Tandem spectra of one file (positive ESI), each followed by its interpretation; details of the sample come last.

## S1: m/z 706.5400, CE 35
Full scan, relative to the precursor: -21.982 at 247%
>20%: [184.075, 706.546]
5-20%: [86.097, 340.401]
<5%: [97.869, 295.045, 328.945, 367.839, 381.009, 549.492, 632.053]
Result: Ion C38H77NO8P+, likely [M+H]+ of C38H76NO8P; structure open. A better scan would help confirm this. Estimated probability 0.92. tR 362 s.
Peak formulas, by exact mass: 706.546 C38H77NO8P+ precursor | 184.075 C12H10NO+ | 86.097 C5H12N+

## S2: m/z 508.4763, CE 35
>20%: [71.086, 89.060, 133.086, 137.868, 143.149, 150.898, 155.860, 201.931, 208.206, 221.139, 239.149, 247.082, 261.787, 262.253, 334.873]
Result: Small ions: 89.060 C4H9O2+, 71.086 C5H11+. The spectrum may be mixed. tR 350 s.

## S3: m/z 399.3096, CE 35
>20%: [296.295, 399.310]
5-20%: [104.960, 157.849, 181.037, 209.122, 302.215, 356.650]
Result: Best ion formula, uncertain: C21H44NaO5+. This ion alone may not settle the call. tR 352 s.

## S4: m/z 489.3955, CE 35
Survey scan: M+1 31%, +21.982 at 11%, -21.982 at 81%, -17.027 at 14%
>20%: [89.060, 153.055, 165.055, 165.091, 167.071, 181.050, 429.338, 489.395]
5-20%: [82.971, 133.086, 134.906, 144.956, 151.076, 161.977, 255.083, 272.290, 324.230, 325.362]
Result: Small ions: 167.071 C9H11O3+, 153.055 C8H9O3+, 151.076 C9H11O2+, 89.060 C4H9O2+. tR 347 s.

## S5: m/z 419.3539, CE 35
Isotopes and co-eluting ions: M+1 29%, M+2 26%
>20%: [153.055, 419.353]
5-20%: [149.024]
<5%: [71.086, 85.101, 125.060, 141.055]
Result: Ion C27H47O3+, likely [M+H]+ of C27H46O3; structure open. Estimated probability 0.89. tR 345 s.
Peak formulas, by exact mass: 419.353 C27H47O3+ precursor | 153.055 C8H9O3+ | 141.055 C7H9O3+ | 125.060 C7H9O2+
Structure candidates for C27H46O3 [M+H]+, most likely first: CCCCCCCCCCCCCCCCCCCCC1=CC(=O)C=C(OC)C1=O (in silico), p=8% | COc1c(O)cc(O)cc1CCC(C)CCCC(C)CCCC(C)CCC=C(C)C, p=4% | something else, p=88%

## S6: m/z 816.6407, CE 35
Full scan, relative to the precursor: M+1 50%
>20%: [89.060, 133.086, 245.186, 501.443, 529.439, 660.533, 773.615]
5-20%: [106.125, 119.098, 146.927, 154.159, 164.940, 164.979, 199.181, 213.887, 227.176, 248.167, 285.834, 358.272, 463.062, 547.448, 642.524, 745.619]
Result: Small ions: 154.159 C10H20N+, 89.060 C4H9O2+. tR 343 s.

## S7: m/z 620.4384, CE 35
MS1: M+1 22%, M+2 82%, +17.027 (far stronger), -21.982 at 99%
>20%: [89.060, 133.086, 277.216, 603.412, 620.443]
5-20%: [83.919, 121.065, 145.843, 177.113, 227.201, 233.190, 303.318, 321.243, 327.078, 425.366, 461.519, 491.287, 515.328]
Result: Losses from the precursor: NH3 to 603.412. Small ions: 121.065 C8H9O+, 89.060 C4H9O2+. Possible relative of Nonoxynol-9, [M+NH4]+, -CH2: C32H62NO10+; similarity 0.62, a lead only. tR 358 s.

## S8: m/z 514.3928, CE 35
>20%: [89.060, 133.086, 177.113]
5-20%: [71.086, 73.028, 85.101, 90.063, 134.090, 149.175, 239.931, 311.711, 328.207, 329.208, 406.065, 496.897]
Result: Small ions: 89.060 C4H9O2+, 85.101 C6H13+, 73.028 C3H5O2+, 71.086 C5H11+. The spectrum may be mixed. tR 365 s.

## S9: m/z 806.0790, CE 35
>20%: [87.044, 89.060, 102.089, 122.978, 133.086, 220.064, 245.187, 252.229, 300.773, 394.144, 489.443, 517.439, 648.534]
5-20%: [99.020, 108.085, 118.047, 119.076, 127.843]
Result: Small ions: 89.060 C4H9O2+, 87.044 C4H7O2+. The spectrum may be mixed. tR 358 s.

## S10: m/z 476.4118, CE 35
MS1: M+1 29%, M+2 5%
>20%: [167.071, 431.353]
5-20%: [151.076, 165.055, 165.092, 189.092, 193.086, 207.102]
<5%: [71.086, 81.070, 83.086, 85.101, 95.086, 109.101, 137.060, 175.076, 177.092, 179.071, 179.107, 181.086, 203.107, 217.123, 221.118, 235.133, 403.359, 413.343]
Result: Losses from the precursor: C2H7N to 431.353. Tentative formulas, best first: C30H54NO3+ (score 0.88, explains 100%). If right, neutral C30H53NO3, [M+H]+. Assuming C30H54NO3+: fragment formulas: 431.353 C28H47O3+, 413.343 C28H45O2+, 221.118 C13H17O3+, 207.102 C12H15O3+, 193.086 C11H13O3+, 189.092 C12H13O2+, 179.071 C10H11O3+, 167.071 C9H11O3+, 165.092 C10H13O2+, 165.055 C9H9O3+, 151.076 C9H11O2+, 71.086 C5H11+. tR 336 s.

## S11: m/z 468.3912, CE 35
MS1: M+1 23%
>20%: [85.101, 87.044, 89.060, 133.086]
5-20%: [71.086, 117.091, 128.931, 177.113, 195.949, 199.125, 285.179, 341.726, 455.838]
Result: Best ion formula, uncertain: C24H54NO7+. A better scan would help confirm this. Estimated probability 0.71. tR 344 s.
Peak formulas, by exact mass: 117.091 C6H13O2+ | 87.044 C4H7O2+ | 85.101 C6H13+ | 71.086 C5H11+
Structure candidates for C24H50O7 [M+NH4]+, most likely first: Hexaethylene glycol monododecyl ether, CCCCCCCCCCCCOCCOCCOCCOCCOCCOCCO, p=18% | something else, p=82%

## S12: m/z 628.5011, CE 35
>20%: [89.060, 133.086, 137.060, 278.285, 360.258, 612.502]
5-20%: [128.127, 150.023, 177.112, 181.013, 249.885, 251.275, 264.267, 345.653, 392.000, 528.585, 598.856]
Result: Best ion formula, uncertain: C32H70NO10+. This spectrum alone may not be enough to confirm it. Estimated probability 0.68. The spectrum may be mixed. tR 359 s.
Peak formulas, by exact mass: 278.285 C19H36N+ | 177.112 C8H17O4+ | 137.060 C8H9O2+ | 89.060 C4H9O2+

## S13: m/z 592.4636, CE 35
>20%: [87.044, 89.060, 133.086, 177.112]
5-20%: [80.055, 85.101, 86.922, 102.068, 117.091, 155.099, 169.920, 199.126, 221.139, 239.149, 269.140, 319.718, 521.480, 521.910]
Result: Small ions: 117.091 C6H13O2+, 89.060 C4H9O2+, 87.044 C4H7O2+, 85.101 C6H13+. The spectrum may be mixed. tR 344 s.

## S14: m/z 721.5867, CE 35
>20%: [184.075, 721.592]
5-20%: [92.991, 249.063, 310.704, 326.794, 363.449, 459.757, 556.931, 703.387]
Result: Best ion formula, uncertain: C39H82N2O7P+. Estimated probability 0.72. tR 352 s.
Peak formulas, by exact mass: 721.592 C39H82N2O7P+ precursor | 249.063 C8H14N2O5P+ | 184.075 C12H10NO+

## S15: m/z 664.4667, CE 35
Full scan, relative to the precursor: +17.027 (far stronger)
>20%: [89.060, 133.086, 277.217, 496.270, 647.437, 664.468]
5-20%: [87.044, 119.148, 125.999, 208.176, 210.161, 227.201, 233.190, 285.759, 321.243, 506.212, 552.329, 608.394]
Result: Small ions: 89.060 C4H9O2+, 87.044 C4H7O2+. tR 337 s.

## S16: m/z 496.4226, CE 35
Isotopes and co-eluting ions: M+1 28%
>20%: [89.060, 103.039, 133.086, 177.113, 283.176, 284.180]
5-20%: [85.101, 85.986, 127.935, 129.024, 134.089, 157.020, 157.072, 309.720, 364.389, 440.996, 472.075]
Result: Best ion formula, uncertain: C26H58NO7+. This spectrum alone may not be enough to confirm it. Estimated probability 0.68. tR 356 s.
Peak formulas, by exact mass: 283.176 C12H27O7+ | 103.039 C4H7O3+ | 85.101 C6H13+
Structure candidates for C26H54O7 [M+NH4]+, most likely first: 3,6,9,12,15,18-Hexaoxadotriacontan-1-ol, CCCCCCCCCCCCCCOCCOCCOCCOCCOCCOCCO, p=24% | something else, p=76%

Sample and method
Organism or sample type: Homo sapiens
MS platform: Obitrap ID-X Tribrid
Material: tibial bone
Time: 219 days post-mortem
Clinical group: deceased body donor
Decomposition stage: Skeletonised
Method: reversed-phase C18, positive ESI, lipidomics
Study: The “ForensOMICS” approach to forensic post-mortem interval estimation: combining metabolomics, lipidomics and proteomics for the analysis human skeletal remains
